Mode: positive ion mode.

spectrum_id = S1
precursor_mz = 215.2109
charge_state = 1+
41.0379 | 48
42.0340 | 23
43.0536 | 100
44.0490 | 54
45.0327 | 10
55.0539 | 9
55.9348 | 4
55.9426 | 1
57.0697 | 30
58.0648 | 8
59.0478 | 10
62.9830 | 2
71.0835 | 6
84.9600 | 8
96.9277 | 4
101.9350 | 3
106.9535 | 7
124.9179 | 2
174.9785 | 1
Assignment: Ion C12H27N2O+, likely [M+H]+ of C12H26N2O; structure open. RT 3.4 min.
Peaks:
  41.0379: C3H5+
  42.0340: C2H4N+
  43.0536: C3H7+
  44.0490: C2H6N+
  45.0327: C2H5O+
  55.0539: C4H7+
  57.0697: C4H9+
  58.0648: C3H8N+

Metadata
Organism: Phaeobacter piscinae
Acquired on: 6540 Q-TOF LC/MS
Study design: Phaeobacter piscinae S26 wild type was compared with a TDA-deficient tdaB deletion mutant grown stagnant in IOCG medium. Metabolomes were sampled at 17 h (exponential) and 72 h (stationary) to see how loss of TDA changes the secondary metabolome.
Sample: genome: PRJNA266107; genotype: wild type; time: 72 h; strain: S26
Study: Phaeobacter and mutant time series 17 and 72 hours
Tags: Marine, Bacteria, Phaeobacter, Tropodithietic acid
